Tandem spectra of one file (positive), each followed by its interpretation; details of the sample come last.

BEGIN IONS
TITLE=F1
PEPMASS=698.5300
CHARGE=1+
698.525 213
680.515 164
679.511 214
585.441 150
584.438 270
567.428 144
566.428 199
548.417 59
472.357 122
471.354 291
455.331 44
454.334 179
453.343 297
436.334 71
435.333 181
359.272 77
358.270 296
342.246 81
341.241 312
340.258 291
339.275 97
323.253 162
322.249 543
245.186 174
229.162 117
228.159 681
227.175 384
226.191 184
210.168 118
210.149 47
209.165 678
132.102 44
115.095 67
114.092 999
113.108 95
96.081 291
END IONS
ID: Fragments with one fitting formula: 114.092 C6H12NO+, 113.108 C6H13N2+, 96.081 C6H10N+. Retention time: 2.0 min.

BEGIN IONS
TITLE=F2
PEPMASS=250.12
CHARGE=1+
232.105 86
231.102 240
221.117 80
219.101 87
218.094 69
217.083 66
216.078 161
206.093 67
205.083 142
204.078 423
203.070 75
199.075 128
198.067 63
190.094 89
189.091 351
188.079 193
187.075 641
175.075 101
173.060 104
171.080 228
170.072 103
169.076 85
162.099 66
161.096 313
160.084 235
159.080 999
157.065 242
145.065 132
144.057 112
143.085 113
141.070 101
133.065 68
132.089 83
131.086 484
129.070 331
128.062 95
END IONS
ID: Fragments with one fitting formula: 143.085 C11H11+, 141.070 C11H9+, 131.086 C10H11+, 129.070 C10H9+. Retention time: 2.0 min.

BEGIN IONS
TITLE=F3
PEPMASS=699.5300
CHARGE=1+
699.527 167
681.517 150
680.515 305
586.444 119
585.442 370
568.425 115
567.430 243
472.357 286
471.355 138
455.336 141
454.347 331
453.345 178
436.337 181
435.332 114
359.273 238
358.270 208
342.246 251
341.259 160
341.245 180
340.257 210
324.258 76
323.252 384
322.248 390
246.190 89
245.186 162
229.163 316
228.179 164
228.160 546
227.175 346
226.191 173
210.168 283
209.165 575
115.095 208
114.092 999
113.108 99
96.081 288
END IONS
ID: Tentatively NCCCCCC(=O)NCCCCCC(=O)NCCCCCC(=O)NCCCCCC(=O)NCCCCCC(=O)NCCCCCC(=O)O (C36H68N6O7, [M+H]+). What was isolated is the M+2 isotope of that ion. Retention time: 2.0 min.

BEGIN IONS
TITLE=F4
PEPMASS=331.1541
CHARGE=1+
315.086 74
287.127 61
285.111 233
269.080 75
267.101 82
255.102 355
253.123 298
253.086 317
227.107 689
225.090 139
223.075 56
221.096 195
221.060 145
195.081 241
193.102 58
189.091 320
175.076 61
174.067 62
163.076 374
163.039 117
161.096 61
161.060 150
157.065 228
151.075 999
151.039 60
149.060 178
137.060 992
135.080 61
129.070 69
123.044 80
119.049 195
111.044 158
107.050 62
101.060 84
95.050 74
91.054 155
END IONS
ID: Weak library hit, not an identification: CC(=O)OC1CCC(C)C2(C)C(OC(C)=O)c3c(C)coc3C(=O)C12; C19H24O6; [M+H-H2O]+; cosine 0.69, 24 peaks. Fragments with one fitting formula: 129.070 C10H9+, 123.044 C7H7O2+, 111.044 C6H7O2+, 107.050 C7H7O+, 101.060 C5H9O2+, 95.050 C6H7O+, 91.054 C7H7+. Often a marker: 91.054 (benzyl or tropylium); isomers are possible. Retention time: 2.0 min.

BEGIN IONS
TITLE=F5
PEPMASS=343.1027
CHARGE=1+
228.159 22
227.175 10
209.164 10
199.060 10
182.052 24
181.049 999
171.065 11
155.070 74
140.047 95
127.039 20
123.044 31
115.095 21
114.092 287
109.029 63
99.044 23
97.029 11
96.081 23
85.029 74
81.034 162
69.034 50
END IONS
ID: Fragments with one fitting formula: 155.070 C8H11O3+, 114.092 C6H12NO+, 109.029 C6H5O2+, 85.029 C4H5O2+, 81.034 C5H5O+. Retention time: 2.0 min.

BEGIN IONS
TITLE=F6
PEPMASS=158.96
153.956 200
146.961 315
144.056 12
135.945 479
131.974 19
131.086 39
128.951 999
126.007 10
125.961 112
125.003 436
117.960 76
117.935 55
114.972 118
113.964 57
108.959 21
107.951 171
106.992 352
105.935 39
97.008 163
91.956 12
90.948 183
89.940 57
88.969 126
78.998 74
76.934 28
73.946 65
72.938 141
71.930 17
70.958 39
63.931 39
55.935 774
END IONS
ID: Reads as inorganic or metal-containing ion. Retention time: 2.1 min.

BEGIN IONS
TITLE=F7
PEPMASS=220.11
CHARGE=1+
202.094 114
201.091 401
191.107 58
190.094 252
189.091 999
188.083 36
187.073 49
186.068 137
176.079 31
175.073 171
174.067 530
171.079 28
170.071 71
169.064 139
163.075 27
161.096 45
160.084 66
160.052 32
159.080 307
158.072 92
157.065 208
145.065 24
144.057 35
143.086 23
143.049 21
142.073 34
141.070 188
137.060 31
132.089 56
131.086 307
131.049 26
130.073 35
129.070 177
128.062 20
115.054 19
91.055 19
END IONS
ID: Fragments with one fitting formula: 141.070 C11H9+, 131.086 C10H11+, 129.070 C10H9+. Retention time: 2.1 min.

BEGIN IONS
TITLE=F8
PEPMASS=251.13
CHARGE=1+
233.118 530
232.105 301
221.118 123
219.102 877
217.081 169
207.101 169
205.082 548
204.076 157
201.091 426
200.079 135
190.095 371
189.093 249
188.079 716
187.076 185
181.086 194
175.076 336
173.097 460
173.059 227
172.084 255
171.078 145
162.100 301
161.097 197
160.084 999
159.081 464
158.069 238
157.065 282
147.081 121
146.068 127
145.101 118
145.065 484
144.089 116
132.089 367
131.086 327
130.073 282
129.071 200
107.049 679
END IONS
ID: Fragments with one fitting formula: 145.101 C11H13+, 131.086 C10H11+, 107.049 C7H7O+. Retention time: 2.1 min.

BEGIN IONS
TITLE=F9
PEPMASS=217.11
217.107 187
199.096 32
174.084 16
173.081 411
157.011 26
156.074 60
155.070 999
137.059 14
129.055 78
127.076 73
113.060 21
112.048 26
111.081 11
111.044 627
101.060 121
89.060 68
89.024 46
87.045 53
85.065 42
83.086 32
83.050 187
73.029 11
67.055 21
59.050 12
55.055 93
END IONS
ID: Fragments with one fitting formula: 83.050 C5H7O+, 55.055 C4H7+. Retention time: 2.1 min.

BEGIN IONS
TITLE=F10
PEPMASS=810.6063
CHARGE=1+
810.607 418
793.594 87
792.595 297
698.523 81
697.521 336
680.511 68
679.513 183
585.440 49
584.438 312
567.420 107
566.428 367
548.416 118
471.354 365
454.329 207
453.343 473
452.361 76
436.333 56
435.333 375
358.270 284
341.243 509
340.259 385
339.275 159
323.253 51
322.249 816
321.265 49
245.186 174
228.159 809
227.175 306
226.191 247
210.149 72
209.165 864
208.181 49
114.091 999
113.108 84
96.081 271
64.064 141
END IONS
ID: Fragments with one fitting formula: 114.091 C6H12NO+, 113.108 C6H13N2+, 96.081 C6H10N+. Retention time: 2.1 min.

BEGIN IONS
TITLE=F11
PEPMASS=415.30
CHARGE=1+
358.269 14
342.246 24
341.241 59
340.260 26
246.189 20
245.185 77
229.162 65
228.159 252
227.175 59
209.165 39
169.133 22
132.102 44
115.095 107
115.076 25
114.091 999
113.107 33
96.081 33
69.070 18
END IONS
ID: Tentative composition C21H40N3O5+. What was isolated is the M+1 isotope of that ion. Retention time: 2.1 min.

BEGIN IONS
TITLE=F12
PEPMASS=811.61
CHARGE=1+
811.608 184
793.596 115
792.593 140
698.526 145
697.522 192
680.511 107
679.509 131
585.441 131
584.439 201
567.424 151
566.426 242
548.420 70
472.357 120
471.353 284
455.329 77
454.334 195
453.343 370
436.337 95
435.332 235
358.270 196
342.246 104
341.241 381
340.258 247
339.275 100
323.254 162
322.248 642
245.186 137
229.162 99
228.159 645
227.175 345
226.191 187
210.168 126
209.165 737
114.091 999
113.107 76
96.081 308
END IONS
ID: Tentative composition C42H80N7O8+. What was isolated is the M+1 isotope of that ion. Retention time: 2.1 min.

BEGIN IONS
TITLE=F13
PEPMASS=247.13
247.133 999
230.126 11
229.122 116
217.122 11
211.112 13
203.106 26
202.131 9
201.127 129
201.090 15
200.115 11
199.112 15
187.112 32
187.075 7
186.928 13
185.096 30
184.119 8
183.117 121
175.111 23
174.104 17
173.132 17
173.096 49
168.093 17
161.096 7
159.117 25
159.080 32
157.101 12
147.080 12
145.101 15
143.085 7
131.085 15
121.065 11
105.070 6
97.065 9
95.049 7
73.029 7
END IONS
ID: Fragments with one fitting formula: 121.065 C8H9O+, 97.065 C6H9O+, 95.049 C6H7O+, 73.029 C3H5O2+. Retention time: 2.2 min.

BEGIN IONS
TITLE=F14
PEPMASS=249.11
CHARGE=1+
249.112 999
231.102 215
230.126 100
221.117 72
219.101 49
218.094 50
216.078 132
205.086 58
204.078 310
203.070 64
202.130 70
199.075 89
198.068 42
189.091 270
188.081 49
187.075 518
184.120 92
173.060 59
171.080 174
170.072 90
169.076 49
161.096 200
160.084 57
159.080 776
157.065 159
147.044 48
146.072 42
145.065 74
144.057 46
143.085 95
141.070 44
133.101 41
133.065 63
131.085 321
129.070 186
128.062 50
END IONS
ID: Fragments with one fitting formula: 133.101 C10H13+. Retention time: 2.2 min.

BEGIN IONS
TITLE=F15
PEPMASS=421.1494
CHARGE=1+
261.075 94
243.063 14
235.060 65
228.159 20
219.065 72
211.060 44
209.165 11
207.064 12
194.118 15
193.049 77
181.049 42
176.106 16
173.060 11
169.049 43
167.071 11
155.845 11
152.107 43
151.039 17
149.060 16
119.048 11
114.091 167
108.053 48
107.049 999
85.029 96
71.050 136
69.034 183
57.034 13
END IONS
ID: Fragments with one fitting formula: 114.091 C6H12NO+, 107.049 C7H7O+, 85.029 C4H5O2+, 71.050 C4H7O+, 69.034 C4H5O+. Retention time: 2.2 min.

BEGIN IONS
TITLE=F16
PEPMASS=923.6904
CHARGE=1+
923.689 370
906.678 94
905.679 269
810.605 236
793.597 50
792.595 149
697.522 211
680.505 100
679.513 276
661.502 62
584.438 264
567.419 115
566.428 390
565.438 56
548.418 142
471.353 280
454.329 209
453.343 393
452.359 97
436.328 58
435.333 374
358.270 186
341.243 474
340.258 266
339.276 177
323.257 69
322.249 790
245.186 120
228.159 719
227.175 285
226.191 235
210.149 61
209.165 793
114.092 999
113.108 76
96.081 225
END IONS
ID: Fragments with one fitting formula: 114.092 C6H12NO+, 113.108 C6H13N2+, 96.081 C6H10N+. Retention time: 2.2 min.

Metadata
Source: Euphorbiaceae
Mass spectrometer: Q-Exactive Plus
Study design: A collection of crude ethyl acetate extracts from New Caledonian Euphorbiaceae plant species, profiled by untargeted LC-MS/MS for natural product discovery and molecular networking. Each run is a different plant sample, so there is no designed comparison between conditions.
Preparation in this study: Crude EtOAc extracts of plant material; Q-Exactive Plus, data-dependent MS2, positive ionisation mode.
Method: Q-Exactive Plus, ddMS2, positive mode
Extract: ethyl acetate
Setting: New Caledonia
Material: plant crude extract
Study: New Caledonian Euphorbiaceae part1
